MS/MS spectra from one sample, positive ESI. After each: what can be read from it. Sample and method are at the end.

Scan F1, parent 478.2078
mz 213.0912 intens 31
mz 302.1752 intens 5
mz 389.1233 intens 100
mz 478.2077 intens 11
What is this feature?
Tentative composition C24H32NO9+. A better scan would help confirm this. Collision energy 15.
Assigned peaks: 478.2077 precursor | 389.1233 C20H21O8+ | 302.1752 C18H24NO3+ | 213.0912 C14H13O2+

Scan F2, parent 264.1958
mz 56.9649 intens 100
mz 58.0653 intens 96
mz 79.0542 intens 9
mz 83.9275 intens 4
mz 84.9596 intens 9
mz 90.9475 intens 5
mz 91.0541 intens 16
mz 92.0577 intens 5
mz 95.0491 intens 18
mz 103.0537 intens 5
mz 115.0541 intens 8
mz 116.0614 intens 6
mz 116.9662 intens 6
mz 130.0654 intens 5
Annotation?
C16H26NO2+; most likely C16H25NO2 as [M+H]+. No structure assigned. Collision energy 80.
Assigned peaks: 130.0654 C9H8N+ | 115.0541 C9H7+ | 103.0537 C8H7+ | 95.0491 C6H7O+ | 91.0541 C7H7+ | 79.0542 C6H7+ | 58.0653 C3H8N+
Chance of each structure for C16H25NO2 [M+H]+: Tramadol, COc1cccc(C2(O)CCCCC2CN(C)C)c1 (27%) | Desvenlafaxine, CN(C)CC(c1ccc(O)cc1)C1(O)CCCCC1 (11%) | CC1CCC(CN(C)C)C(O)(c2cccc(O)c2)C1 (4%) | not listed (58%)

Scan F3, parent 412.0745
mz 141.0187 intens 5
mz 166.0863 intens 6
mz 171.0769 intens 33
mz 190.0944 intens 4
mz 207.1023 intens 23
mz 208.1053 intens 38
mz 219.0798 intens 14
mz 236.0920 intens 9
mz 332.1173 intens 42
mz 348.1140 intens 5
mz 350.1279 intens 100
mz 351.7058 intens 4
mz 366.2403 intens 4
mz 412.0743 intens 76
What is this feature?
Precursor loses SO3 to 332.1173. Fragments with one fitting formula: 171.0769 C7H11N2O3+. Collision energy 25.

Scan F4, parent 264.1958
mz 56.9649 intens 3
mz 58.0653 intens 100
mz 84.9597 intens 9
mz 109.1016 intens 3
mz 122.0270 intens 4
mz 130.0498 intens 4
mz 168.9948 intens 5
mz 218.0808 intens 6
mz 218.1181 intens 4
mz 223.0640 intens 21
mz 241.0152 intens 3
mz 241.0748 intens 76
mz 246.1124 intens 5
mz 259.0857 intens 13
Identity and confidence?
Tentatively Tramadol, COc1cccc(C2(O)CCCCC2CN(C)C)c1 or a related isomer (C16H25NO2, [M+H]+). Some main peaks are unassigned, so the spectrum may be mixed. Collision energy 30.

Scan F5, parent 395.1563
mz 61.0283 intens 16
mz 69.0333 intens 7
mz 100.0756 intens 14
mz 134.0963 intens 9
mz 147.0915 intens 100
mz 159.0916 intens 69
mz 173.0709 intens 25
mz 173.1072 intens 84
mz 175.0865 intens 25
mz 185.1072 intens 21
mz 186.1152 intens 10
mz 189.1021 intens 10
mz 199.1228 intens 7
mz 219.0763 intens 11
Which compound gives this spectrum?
Tentatively Cc1cc2c(cc1C)N(CC(O)C(O)C(O)C=O)C(=O)C(C(=O)NC(N)=O)N2 or a related isomer (C17H22N4O7, [M+H]+). Collision energy 50.
Assigned peaks: 219.0763 C11H11N2O3+ | 199.1228 C13H15N2+ | 189.1021 C11H13N2O+ | 186.1152 C12H14N2+• | 185.1072 C12H13N2+ | 175.0865 C10H11N2O+ | 173.1072 C11H13N2+ | 173.0709 C10H9N2O+ | 159.0916 C10H11N2+ | 147.0915 C9H11N2+ | 134.0963 C9H12N+ | 100.0756 C5H10NO+ | 69.0333 C4H5O+ | 61.0283 C2H5O2+

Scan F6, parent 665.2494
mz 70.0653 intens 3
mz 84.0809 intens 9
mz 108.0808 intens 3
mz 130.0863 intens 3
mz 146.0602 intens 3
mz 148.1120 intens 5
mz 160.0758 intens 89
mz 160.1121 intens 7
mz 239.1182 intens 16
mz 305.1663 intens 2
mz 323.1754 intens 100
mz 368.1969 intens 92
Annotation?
Ranked ion formulas (unconfirmed): C30H41N4O11S+ 0.11. Fragments with one fitting formula: 160.1121 C11H14N+, 84.0809 C5H10N+. Collision energy 50.

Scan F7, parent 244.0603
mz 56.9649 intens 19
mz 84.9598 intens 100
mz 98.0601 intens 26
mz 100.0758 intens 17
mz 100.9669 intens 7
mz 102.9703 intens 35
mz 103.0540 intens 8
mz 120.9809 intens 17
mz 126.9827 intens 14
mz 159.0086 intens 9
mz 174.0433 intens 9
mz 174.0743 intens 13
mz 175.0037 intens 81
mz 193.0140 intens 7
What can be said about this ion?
Likely calcium adduct ion: CaC8H13N4ONa+. Collision energy 50.

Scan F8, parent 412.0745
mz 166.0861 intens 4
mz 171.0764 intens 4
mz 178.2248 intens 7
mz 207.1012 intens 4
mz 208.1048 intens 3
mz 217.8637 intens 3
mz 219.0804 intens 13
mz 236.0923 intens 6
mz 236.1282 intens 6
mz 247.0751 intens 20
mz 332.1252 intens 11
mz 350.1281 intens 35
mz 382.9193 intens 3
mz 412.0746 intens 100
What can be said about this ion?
Fragments with one fitting formula: 171.0764 C7H11N2O3+. Collision energy 15.

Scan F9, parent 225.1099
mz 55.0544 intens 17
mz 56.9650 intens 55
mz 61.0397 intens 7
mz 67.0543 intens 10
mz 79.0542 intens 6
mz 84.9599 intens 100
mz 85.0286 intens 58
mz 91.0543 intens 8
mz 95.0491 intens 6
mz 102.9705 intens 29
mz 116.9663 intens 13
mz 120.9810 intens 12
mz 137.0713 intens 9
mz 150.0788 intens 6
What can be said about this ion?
Tentative composition C10H18NaO4+. The call may need more than this one scan. Some main peaks are unassigned, so the spectrum may be mixed. Collision energy 60.

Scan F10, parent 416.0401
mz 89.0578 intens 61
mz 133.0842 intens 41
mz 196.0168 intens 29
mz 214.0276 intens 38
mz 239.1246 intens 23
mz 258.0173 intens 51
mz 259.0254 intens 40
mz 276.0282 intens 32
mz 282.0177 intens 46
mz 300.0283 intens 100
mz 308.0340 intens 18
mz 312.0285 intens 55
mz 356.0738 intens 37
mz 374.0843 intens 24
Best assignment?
No annotation. Collision energy 25.

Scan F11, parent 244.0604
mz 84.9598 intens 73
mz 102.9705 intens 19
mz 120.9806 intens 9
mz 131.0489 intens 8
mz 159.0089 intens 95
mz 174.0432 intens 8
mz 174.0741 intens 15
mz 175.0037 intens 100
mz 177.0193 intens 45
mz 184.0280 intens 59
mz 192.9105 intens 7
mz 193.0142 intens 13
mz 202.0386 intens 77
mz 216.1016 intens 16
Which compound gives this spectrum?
Likely calcium adduct ion: CaC8H13N4ONa+. Collision energy 30.

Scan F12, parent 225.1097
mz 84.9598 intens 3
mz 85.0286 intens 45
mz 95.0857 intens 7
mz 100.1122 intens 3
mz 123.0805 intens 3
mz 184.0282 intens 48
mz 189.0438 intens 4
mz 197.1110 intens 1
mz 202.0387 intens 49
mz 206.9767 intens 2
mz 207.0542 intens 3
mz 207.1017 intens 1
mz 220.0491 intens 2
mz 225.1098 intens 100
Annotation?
Fragments with one fitting formula: 95.0857 C7H11+, 85.0286 C4H5O2+. Collision energy 15.

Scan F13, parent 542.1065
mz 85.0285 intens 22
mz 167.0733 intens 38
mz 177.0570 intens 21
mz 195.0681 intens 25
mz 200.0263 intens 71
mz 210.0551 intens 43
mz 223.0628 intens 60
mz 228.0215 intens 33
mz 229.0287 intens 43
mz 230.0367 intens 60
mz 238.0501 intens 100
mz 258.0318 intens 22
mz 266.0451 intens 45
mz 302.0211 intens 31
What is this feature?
Ranked ion formulas (unconfirmed): C27H21NNaO10+ 0.33; C24H25KNO11+ 0.08. Fragments with one fitting formula: 85.0285 C4H5O2+. Collision energy 80.

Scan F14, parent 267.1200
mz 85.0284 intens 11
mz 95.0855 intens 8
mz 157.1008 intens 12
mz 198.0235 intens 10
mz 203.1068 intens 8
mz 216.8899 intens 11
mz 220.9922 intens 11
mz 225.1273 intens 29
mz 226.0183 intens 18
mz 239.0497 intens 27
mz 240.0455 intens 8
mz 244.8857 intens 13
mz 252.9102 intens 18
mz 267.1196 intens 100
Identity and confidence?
Fragments with one fitting formula: 95.0855 C7H11+, 85.0284 C4H5O2+. Collision energy 25.

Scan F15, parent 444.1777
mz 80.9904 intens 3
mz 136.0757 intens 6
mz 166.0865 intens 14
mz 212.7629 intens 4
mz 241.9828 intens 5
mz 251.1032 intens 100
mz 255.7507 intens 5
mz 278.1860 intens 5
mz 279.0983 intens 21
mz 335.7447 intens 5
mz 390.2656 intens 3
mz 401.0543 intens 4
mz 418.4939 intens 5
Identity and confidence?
Tentatively Asp-Tyr-Phe, NC(CC(=O)O)C(=O)NC(Cc1ccc(O)cc1)C(=O)NC(Cc1ccccc1)C(=O)O or a related isomer (C22H25N3O7, [M+H]+). Collision energy 20.
Assigned peaks: 279.0983 C13H15N2O5+ | 251.1032 C12H15N2O4+ | 166.0865 C9H12NO2+ | 136.0757 C8H10NO+
Chance of each structure for C22H25N3O7 [M+H]+: Asp-Tyr-Phe, NC(CC(=O)O)C(=O)NC(Cc1ccc(O)cc1)C(=O)NC(Cc1ccccc1)C(=O)O (70%) | not listed (30%)

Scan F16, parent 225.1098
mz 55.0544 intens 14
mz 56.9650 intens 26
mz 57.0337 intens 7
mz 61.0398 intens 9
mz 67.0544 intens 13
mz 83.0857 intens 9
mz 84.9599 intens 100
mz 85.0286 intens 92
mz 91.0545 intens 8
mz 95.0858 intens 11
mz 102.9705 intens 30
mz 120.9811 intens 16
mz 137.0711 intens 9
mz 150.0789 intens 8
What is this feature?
Tentative composition C10H18NaO4+. The call may need more than this one scan. Some main peaks are unassigned, so the spectrum may be mixed. Collision energy 50.

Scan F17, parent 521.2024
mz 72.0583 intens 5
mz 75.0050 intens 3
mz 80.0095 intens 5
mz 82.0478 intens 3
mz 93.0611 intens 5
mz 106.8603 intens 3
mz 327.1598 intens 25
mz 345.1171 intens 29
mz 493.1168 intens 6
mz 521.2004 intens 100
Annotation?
Tentative composition C26H33O11+. Collision energy 20.

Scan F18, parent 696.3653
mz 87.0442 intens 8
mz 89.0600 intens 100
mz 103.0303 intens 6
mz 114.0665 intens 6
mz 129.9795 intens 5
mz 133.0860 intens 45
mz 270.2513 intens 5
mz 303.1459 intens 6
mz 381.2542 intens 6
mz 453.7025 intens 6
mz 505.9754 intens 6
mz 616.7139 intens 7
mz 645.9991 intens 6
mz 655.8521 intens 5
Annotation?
Fragments with one fitting formula: 133.0860 C6H13O3+, 114.0665 C4H8N3O+, 89.0600 C4H9O2+, 87.0442 C4H7O2+. Often a marker: 133.0860 (polyethylene glycol unit), 89.0600 (polyethylene glycol unit); isomers are possible. Collision energy 40.

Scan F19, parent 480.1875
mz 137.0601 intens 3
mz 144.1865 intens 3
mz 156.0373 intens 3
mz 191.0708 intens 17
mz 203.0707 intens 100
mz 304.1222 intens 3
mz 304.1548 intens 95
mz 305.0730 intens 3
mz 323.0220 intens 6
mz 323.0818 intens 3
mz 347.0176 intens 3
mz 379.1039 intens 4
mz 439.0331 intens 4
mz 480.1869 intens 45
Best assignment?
Ranked ion formulas (unconfirmed): C24H34NO5S2+ 0.17. Precursor loses C6H8O6 to 304.1548. Collision energy 25.

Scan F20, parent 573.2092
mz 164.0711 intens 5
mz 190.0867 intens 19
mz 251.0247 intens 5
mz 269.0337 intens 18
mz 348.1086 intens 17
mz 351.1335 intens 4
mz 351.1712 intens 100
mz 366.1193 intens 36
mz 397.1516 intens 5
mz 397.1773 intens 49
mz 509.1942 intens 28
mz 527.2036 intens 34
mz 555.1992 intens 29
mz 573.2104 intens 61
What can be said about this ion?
Tentatively O=C(CN1C(=O)C(NC(CCc2ccccc2)C(=O)O)CCc2ccccc21)OC1OC(C(=O)O)C(O)C(O)C1O or a related isomer (C28H32N2O11, [M+H]+). Collision energy 25.
Assigned peaks: 573.2104 precursor | 555.1992 C28H31N2O10+ | 527.2036 C27H31N2O9+ | 509.1942 C27H29N2O8+ | 397.1773 C22H25N2O5+ | 366.1193 C17H20NO8+ | 351.1712 C21H23N2O3+ | 351.1335 C20H19N2O4+ | 348.1086 C17H18NO7+ | 190.0867 C11H12NO2+ | 164.0711 C9H10NO2+
Chance of each structure for C28H32N2O11 [M+H]+: O=C(CN1C(=O)C(NC(CCc2ccccc2)C(=O)O)CCc2ccccc21)OC1OC(C(=O)O)C(O)C(O)C1O (58%) | O=C(O)CN1C(=O)C(NC(CCc2ccccc2)C(=O)OC2OC(C(=O)O)C(O)C(O)C2O)CCc2ccccc21 (in silico) (4%) | not listed (38%)

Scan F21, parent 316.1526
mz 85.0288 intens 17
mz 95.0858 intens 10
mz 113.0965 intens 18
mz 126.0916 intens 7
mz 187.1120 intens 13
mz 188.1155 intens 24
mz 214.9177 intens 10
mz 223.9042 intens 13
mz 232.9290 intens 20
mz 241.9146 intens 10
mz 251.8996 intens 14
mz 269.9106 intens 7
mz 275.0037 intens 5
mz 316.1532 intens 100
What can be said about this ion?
Composition C16H23NNaO4+; not identified further. Another ion of the same compound would help confirm this. Collision energy 30.

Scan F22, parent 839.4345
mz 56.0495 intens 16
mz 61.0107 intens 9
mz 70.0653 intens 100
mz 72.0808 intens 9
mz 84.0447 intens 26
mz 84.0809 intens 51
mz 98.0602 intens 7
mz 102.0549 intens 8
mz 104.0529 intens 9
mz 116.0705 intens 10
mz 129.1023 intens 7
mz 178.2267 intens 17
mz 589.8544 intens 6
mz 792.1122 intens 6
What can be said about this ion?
Tentative composition C38H63N8O11S+. A better scan would help confirm this. Collision energy 80.
Assigned peaks: 129.1023 C6H13N2O+ | 116.0705 C5H10NO2+ | 104.0529 C4H10NS+ | 102.0549 C4H8NO2+ | 98.0602 C5H8NO+ | 84.0809 C5H10N+ | 84.0447 C4H6NO+ | 72.0808 C4H10N+ | 70.0653 C4H8N+ | 61.0107 C2H5S+ | 56.0495 C3H6N+

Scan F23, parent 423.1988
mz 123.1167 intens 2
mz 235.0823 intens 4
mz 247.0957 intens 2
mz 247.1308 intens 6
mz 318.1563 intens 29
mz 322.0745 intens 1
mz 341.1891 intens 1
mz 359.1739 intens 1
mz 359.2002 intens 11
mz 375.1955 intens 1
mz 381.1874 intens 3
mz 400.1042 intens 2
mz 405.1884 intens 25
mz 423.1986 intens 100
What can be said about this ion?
C18H35N2O5S2+; most likely C18H34N2O5S2 as [M+H]+. No structure assigned. Class: Carboxylic acids and derivatives. A better scan would help confirm this. Collision energy 15.
Assigned peaks: 423.1986 precursor | 405.1884 C18H33N2O4S2+ | 381.1874 C16H33N2O4S2+ | 375.1955 C17H31N2O5S+ | 359.2002 C17H31N2O4S+ | 341.1891 C17H29N2O3S+ | 318.1563 C15H28NO2S2+ | 247.1308 C11H23N2S2+ | 235.0823 C10H19O2S2+ | 123.1167 C9H15+

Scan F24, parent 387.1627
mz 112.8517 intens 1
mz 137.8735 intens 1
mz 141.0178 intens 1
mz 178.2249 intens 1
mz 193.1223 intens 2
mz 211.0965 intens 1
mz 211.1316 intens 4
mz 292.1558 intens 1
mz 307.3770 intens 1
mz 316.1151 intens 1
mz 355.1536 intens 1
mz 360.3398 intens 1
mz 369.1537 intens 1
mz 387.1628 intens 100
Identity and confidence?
C16H28NaO9+; most likely C16H28O9 as [M+Na]+. No structure assigned. A better scan would help confirm this. Collision energy 10.
Assigned peaks: 387.1628 precursor | 369.1537 C16H26NaO8+ | 211.1316 C10H20NaO3+ | 211.0965 C11H15O4+ | 193.1223 C12H17O2+ | 141.0178 C6H5O4+

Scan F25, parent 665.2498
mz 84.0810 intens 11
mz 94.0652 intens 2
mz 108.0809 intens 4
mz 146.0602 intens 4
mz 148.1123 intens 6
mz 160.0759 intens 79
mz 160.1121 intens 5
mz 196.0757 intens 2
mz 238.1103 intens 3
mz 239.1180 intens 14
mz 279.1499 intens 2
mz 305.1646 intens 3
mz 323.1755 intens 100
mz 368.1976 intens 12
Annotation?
Ranked ion formulas (unconfirmed): C38H37N2O9+ 0.22. Fragments with one fitting formula: 160.1121 C11H14N+, 148.1123 C10H14N+, 84.0810 C5H10N+. Collision energy 60.

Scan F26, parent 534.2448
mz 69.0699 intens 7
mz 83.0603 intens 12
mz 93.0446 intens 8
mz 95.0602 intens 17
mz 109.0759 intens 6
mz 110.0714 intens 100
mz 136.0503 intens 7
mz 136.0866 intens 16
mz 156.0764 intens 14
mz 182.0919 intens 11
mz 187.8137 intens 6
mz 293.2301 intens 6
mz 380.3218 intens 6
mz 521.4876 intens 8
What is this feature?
Fragments with one fitting formula: 136.0503 C6H6N3O+, 110.0714 C5H8N3+, 109.0759 C6H9N2+, 95.0602 C5H7N2+, 93.0446 C5H5N2+, 83.0603 C4H7N2+, 69.0699 C5H9+. Often a marker: 110.0714 (histidine immonium); isomers are possible. Collision energy 60.

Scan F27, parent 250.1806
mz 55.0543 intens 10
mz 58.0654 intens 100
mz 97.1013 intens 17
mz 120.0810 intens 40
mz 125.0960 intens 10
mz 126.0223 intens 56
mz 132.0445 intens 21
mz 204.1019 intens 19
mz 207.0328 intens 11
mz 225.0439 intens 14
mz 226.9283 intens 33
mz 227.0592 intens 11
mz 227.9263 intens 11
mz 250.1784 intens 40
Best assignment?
C15H24NO2+; most likely C15H23NO2 as [M+H]+. No structure assigned. Collision energy 25.
Assigned peaks: 250.1784 precursor | 132.0445 C8H6NO+ | 125.0960 C8H13O+ | 120.0810 C8H10N+ | 97.1013 C7H13+ | 58.0654 C3H8N+ | 55.0543 C4H7+

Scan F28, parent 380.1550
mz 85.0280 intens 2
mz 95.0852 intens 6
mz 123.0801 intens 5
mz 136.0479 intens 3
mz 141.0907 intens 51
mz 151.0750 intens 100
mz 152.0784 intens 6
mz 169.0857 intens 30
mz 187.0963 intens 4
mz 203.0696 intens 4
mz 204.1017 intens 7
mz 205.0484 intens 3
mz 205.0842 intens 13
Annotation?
C15H26NO10+; most likely C15H22O10 as [M+NH4]+. No structure assigned. Collision energy 25.
Assigned peaks: 204.1017 C12H14NO2+ | 187.0963 C9H15O4+ | 169.0857 C9H13O3+ | 151.0750 C9H11O2+ | 141.0907 C8H13O2+ | 123.0801 C8H11O+ | 95.0852 C7H11+

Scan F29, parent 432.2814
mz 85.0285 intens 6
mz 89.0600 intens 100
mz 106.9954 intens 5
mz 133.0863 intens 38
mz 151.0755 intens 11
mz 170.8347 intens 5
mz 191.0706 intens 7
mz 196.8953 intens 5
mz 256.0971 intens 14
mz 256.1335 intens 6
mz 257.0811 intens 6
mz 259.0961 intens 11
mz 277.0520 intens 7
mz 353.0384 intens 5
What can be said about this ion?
[M+NH4]+ of C18H38O10, probably Nonaethylene glycol, OCCOCCOCCOCCOCCOCCOCCOCCOCCO. A better scan would help confirm this. Collision energy 40.
Assigned peaks: 191.0706 C11H11O3+ | 151.0755 C9H11O2+ | 133.0863 C6H13O3+ (*CCOCCOCCO) | 89.0600 C4H9O2+ (*CCOCCO) | 85.0285 C4H5O2+
Chance of each structure for C18H38O10 [M+NH4]+: Nonaethylene glycol, OCCOCCOCCOCCOCCOCCOCCOCCOCCO (80%) | not listed (20%)

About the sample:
Source given for the study: Homo sapiens
Dataset: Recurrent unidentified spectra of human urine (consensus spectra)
